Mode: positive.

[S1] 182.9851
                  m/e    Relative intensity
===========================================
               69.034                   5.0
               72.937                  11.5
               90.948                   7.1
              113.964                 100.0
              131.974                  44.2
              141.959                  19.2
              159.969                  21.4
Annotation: Reads as inorganic or metal-containing ion. Observed at 8.4 min.

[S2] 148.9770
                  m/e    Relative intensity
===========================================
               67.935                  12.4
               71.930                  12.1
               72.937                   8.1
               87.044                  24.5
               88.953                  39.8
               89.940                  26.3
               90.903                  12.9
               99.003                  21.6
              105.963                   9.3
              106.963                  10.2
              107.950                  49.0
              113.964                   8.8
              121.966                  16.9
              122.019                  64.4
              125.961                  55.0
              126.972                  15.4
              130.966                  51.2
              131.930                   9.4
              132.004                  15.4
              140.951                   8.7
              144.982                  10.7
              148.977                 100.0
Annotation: Reads as inorganic or metal-containing ion. Observed at 8.4 min.

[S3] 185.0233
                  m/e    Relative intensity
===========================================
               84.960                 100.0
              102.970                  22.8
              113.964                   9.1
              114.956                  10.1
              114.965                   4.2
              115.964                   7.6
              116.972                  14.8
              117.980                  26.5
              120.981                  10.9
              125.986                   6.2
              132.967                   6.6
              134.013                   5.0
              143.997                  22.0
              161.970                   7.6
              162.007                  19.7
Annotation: Reads as inorganic or metal-containing ion. Observed at 8.4 min.

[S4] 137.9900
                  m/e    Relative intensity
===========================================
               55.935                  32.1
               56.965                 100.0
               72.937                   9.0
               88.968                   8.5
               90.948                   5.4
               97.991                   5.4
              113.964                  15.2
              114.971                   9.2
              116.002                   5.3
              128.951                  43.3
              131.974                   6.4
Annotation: Reads as inorganic or metal-containing ion. Observed at 8.4 min.

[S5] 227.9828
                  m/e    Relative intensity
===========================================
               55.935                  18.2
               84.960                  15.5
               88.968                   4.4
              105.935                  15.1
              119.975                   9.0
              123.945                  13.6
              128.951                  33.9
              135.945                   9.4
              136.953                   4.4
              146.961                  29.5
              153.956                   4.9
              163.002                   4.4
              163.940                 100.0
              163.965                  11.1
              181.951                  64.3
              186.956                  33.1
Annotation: Reads as inorganic or metal-containing ion. Observed at 8.5 min.

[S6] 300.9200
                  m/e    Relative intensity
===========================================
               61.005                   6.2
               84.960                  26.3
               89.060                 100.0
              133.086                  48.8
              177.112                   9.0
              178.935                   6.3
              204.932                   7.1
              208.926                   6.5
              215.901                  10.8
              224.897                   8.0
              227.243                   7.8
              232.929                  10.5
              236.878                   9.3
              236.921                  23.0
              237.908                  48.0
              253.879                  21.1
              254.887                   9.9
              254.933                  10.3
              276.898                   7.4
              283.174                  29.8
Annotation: Reads as inorganic or metal-containing ion. Observed at 8.5 min.

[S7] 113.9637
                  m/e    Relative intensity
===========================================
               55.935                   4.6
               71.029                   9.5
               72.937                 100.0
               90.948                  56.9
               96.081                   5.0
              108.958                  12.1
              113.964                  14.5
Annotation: Reads as iron adduct ion (FeC2H4NO+). Observed at 8.5 min.

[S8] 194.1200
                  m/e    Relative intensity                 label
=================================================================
               58.066                  19.1              C3H8N+
               89.060                  15.1
              107.049                   2.6 C7H7O+ (loss of C4H9NO)
              133.086                   3.7
              135.044                  58.0 C8H7O2+ (loss of C3H9N)
              141.970                   6.4
              142.978                   5.3
              170.973                  10.2
              188.925                   2.5
              194.118                 100.0           precursor
Annotation: C11H16NO2+; most likely C11H15NO2 as [M+H]+. No structure assigned. Observed at 8.5 min.
Possible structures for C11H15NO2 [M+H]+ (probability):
- Butyl 4-aminobenzoate, CCCCOC(=O)c1ccc(N)cc1, p=0.20
- pentyl pyridine-4-carboxylate, CCCCCOC(=O)c1ccncc1, p=0.04
- other, p=0.76

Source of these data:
MS platform: Q Exactive
Method: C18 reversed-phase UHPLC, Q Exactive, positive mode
Run type: blank
Dataset: EMP 500 Metabolomics
